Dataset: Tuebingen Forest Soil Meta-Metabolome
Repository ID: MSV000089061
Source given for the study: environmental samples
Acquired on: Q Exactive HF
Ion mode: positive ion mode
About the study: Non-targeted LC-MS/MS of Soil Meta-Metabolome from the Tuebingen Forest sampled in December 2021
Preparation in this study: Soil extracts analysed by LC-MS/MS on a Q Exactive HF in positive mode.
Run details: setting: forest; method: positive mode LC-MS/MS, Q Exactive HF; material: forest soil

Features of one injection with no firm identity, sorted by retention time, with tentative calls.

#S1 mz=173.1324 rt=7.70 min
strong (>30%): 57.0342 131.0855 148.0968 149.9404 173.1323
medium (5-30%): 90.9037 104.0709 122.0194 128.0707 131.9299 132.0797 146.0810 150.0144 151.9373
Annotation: Ion formula C13H17+; adduct and structure open. This scan alone may not settle the call. Much of the strong signal is not assigned to this ion.

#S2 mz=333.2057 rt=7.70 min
strong (>30%): 74.0970 95.0859 [C7H11+] 107.0858 [C8H11+] 109.1013 [C8H13+] 121.1012 147.1167 173.1324 271.2050 [C19H27O+ (CH2O3 lost)] 333.2053 [C20H29O4+ precursor]
medium (5-30%): 93.0703 [C7H9+] 119.0857 [C9H11+] 133.1014 149.0959 [C10H13O+] 287.1992
Annotation: C20H29O4+; most likely C20H28O4 as [M+H]+. No structure assigned.

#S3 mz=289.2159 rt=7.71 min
strong (>30%): 149.0961 [C10H13O+] 289.2154 [C19H29O2+ precursor]
medium (5-30%): 81.0704 [C6H9+] 93.0706 [C7H9+] 95.0859 [C7H11+] 107.0856 [C8H11+] 109.1015 [C8H13+] 119.0856 [C9H11+] 121.1011 133.1010 135.1165 147.0801 [C10H11O+] 147.1164 161.0599 [C10H9O2+]
Annotation: Ion formula C19H29O2+; adduct and structure open. This scan alone may not settle the call.

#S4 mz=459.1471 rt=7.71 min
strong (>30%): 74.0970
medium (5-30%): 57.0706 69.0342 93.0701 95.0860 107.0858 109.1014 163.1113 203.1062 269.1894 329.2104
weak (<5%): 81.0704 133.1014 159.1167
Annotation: Low-mass fragments fit 109.1014 C8H13+, 107.0858 C8H11+, 95.0860 C7H11+, 93.0701 C7H9+.

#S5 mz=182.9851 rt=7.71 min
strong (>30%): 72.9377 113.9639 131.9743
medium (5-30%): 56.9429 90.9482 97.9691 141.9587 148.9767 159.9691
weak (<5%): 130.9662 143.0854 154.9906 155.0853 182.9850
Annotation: Likely inorganic or metal-containing ion.

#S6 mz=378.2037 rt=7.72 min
strong (>30%): 82.0268 [C2H5NNaO+] 378.2033 [C22H29NNaO3+ precursor]
medium (5-30%): 74.0969 [C4H12N+] 105.0701 [C8H9+] 131.0855 143.0855 [C11H11+] 155.0853 [C12H11+] 181.1010 [C14H13+] 183.1168 [C14H15+] 195.1167 [C15H15+] 197.1328 [C15H17+] 223.1482 [C17H19+] 251.1791 [C19H23+] 319.1660 [C20H24NaO2+ (C2H5NO lost)]
Annotation: C22H29NNaO3+; most likely C22H29NO3 as [M+Na]+. No structure assigned. This ion alone may not settle the call.

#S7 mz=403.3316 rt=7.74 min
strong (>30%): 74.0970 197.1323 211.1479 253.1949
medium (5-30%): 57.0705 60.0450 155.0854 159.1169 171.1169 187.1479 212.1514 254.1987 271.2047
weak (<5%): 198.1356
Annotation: Low-mass fragments fit 155.0854 C12H11+.

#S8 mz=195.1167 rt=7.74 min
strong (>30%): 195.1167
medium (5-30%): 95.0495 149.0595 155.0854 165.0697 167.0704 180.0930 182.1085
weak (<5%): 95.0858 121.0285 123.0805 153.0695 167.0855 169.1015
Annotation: Ion formula C15H15+; adduct and structure open. May be an in-source fragment.

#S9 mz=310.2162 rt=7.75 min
strong (>30%): 195.1167 [C15H15+] 251.1789 [C19H23+ (C2H5NO lost)]
medium (5-30%): 60.0450 [C2H6NO+] 81.0705 [C6H9+] 157.1010 [C12H13+] 169.1008 [C13H13+] 181.1008 [C14H13+] 183.1167 [C14H15+] 185.0957 [C13H13O+] 196.1199 209.1321 [C16H17+] 236.1557 [C18H20+•] 252.1825 267.1732
Annotation: Best ion formula, uncertain: C21H28NO+.

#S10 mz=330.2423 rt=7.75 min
strong (>30%): 155.0854 [C12H11+] 187.1480 [C14H19+] 197.1323 [C15H17+] 211.1479 [C16H19+] 253.1948 [C19H25+ (C2H7NO2 lost)]
medium (5-30%): 60.0450 [C2H6NO+] 95.0859 [C7H11+] 109.1014 [C8H13+] 159.1167 171.1168 173.1324 198.1357 212.1511 285.1840
Annotation: C21H32NO2+; most likely C21H31NO2 as [M+H]+. No structure assigned.
Possible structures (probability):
  COC(=O)C1(C)CCCC2(C)c3ccc(C(C)C)cc3C(N)CC12 as [M+H]+ (14%)
  COC(=O)C1(C)CCCC2(C)c3ccc(C(C)C)cc3C=CC12 as [M+NH4]+ (6%)
  not listed (80%)

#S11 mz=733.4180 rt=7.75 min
strong (>30%): 378.2035 [C22H29NNaO3+]
medium (5-30%): 74.0969 [C4H12N+] 82.0268 [C2H5NNaO+] 319.1651 [C17H23N2O4+] 379.2063
weak (<5%): 57.0705 59.0496 [C3H7O+] 95.0856 109.1010 119.0857 121.1015 197.1325 315.1941 380.2097
Annotation: C44H58N2NaO6+; most likely C22H29NO3 as [2M+Na]+. No structure assigned. This ion alone may not settle the call.

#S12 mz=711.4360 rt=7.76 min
strong (>30%): 74.0970 [C4H12N+] 149.0961 [C10H13O+] 251.1793 [C19H23+] 271.2042 297.1843 [C20H25O2+] 394.2587 [C22H36NO5+]
medium (5-30%): 133.1010 147.1168 173.1324 195.1169 [C15H15+] 252.1829 253.1945 [C19H25+] 298.1885 299.1999 [C20H27O2+]
Annotation: Best ion formula, uncertain: C44H59N2O6+. This ion alone may not settle the call.

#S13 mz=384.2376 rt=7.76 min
strong (>30%): 74.0970 253.1945 [C19H25+]
medium (5-30%): 81.0702 [C6H9+] 95.0857 [C7H11+] 105.0701 [C8H9+] 107.0858 [C8H11+] 109.1009 [C8H13+] 121.1008 123.1167 [C9H15+] 133.1005 159.1163 171.1160 197.1325 [C15H17+] 254.1973
Annotation: Best ion formula, uncertain: C20H34NO6+.

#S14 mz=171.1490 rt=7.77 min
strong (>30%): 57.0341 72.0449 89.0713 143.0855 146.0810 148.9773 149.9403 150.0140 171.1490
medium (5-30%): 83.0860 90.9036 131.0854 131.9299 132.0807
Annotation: C9H19N2O+; most likely C9H18N2O as [M+H]+. No structure assigned.

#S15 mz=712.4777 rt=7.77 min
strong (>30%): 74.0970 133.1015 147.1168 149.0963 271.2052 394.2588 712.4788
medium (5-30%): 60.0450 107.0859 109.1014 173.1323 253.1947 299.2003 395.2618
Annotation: Low-mass fragments fit 149.0963 C10H13O+, 109.1014 C8H13+, 107.0859 C8H11+.

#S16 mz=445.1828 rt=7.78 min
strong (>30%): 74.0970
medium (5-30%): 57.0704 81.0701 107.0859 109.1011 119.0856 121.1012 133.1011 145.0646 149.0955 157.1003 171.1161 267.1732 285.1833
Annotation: C22H30NaO8+; most likely C22H30O8 as [M+Na]+. No structure assigned. Much of the strong signal is not assigned to this ion.

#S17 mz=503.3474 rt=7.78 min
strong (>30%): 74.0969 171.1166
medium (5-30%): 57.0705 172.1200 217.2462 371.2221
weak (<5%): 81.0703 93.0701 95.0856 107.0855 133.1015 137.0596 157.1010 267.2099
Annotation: Candidate ion formulas, none certain: C29H47N2O5+ (score 0.62, explains 67%). Under C29H47N2O5+: fragment formulas: 371.2221 C23H31O4+, 93.0701 C7H9+, 81.0703 C6H9+, 74.0969 C4H12N+, 57.0705 C4H9+.

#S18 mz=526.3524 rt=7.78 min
strong (>30%): 74.0970 [C4H12N+]
medium (5-30%): 57.0704 [C4H9+] 60.0450 [C2H6NO+] 93.0701 [C7H9+] 95.0856 [C7H11+] 107.0854 [C8H11+] 109.1008 [C8H13+] 121.1009 133.1009 135.1166 149.0957 [C10H13O+] 218.1045 287.1997 346.2364
Annotation: Best ion formula, uncertain: C32H48NO5+.

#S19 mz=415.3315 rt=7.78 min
strong (>30%): 74.0969 [C4H12N+]
medium (5-30%): 57.0705 [C4H9+] 95.0861 [C7H11+] 157.1012 [C12H13+] 171.1165 265.1945 283.2051 [C20H27O+]
weak (<5%): 75.1001 81.0702 107.0857 109.1014 183.1160 209.1323 [C16H17+] 284.2074
Annotation: Best ion formula, uncertain: C26H43N2O2+.

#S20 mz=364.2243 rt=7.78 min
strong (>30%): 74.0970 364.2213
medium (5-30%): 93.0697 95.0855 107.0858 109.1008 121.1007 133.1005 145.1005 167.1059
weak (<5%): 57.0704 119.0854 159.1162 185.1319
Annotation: Low-mass fragments fit 119.0854 C9H11+, 109.1008 C8H13+, 107.0858 C8H11+, 95.0855 C7H11+, 93.0697 C7H9+, 57.0704 C4H9+.

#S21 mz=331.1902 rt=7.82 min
strong (>30%): 74.0970 197.1325 [C15H17+] 203.1067 [C13H15O2+] 225.1273 [C16H17O+] 239.1789 [C18H23+ (C2H4O4 lost)] 267.1737 [C19H23O+ (CH2O2 + H2O lost)] 285.1846 [C19H25O2+ (CH2O2 lost)] 287.1994
medium (5-30%): 95.0860 [C7H11+] 107.0857 [C8H11+] 269.1895 [C19H25O+ (CH2O3 lost)] 286.1876 315.1947 331.1880 [C20H27O4+ precursor]
Annotation: C20H27O4+; most likely C20H26O4 as [M+H]+. No structure assigned.

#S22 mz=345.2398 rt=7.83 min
strong (>30%): 345.2398 [C20H34NaO3+ precursor]
medium (5-30%): 74.0970 81.0705 [C6H9+] 107.0859 [C8H11+] 109.1015 [C8H13+] 121.1014 181.1230 [C11H17O2+]
weak (<5%): 93.0701 [C7H9+] 119.0858 [C9H11+] 123.1167 [C9H15+] 133.1010 147.0804 [C10H11O+] 149.0959 [C10H13O+] 163.0754 [C10H11O2+]
Annotation: C20H34NaO3+; most likely C20H34O3 as [M+Na]+. No structure assigned.

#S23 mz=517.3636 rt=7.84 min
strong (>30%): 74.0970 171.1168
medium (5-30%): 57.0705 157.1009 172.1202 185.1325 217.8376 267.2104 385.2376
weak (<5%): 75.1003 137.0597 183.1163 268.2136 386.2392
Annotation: Best ion formula, uncertain: C33H50NaO3+. This ion alone may not settle the call. Much of the strong signal is not assigned to this ion.

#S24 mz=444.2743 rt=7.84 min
strong (>30%): 74.0970 [C4H12N+] 171.1167
medium (5-30%): 57.0706 [C4H9+] 143.0856 [C11H11+] 157.1012 [C12H13+] 172.1201 183.1167 [C14H15+] 185.1328 [C14H17+] 267.2108 [C20H27+]
weak (<5%): 107.0856 109.1013 [C8H13+] 145.1009 211.1478 [C16H19+] 385.2358
Annotation: Best ion formula, uncertain: C26H38NO5+.

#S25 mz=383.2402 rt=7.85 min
strong (>30%): 74.0970 171.1168 383.2402 [C19H36NaO6+ precursor]
medium (5-30%): 57.0705 [C4H9+] 69.0703 [C5H9+] 81.0703 [C6H9+] 95.0858 [C7H11+] 109.1014 [C8H13+] 123.1174 [C9H15+] 133.1012 143.0850 [C11H11+] 145.1013 157.1013 [C12H13+] 183.1169 [C14H15+]
Annotation: Best ion formula, uncertain: C19H36NaO6+. This ion alone may not settle the call.

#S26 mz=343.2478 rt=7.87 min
strong (>30%): 57.0706 [C4H9+] 67.0548 [C5H7+] 69.0705 [C5H9+] 81.0704 [C6H9+] 83.0861 [C6H11+] 95.0859 [C7H11+] 97.1016 [C7H13+] 107.0858 [C8H11+] 109.1014 [C8H13+] 121.1012 123.1170 [C9H15+] 135.1169 177.0546 217.0859
Annotation: C19H35O5+; most likely C19H34O5 as [M+H]+. No structure assigned.

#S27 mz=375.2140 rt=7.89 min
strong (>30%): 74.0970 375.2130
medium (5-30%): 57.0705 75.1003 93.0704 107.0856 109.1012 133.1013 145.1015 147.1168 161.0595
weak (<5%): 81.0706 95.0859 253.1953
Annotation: Ion formula C20H32NaO5+; adduct and structure open. This scan alone may not settle the call. Much of the strong signal is not assigned to this ion.

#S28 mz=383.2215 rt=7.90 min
strong (>30%): 74.0970 95.0858 [C7H11+] 195.1167 [C15H15+]
medium (5-30%): 57.0706 [C4H9+] 60.0451 81.0704 [C6H9+] 109.1013 [C8H13+] 157.1011 [C12H13+] 171.1170 183.1164 [C14H15+] 209.1328 [C16H17+] 223.1478 [C17H19+] 265.1942 [C20H25+] 383.2221 [C24H31O4+ precursor]
Annotation: Best ion formula, uncertain: C24H31O4+.

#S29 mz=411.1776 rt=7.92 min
strong (>30%): 74.0970 157.1011 [C12H13+] 195.1167 [C15H15+] 251.1794 [C19H23+] 297.1847 [C20H25O2+]
medium (5-30%): 95.0859 [C7H11+] 131.0856 145.1012 171.1166 211.1483 [C16H19+] 252.1827 282.1600 [C17H23NaO2+•] 298.1883 411.1729
Annotation: Best ion formula, uncertain: C22H28NaO6+. This scan alone may not settle the call.
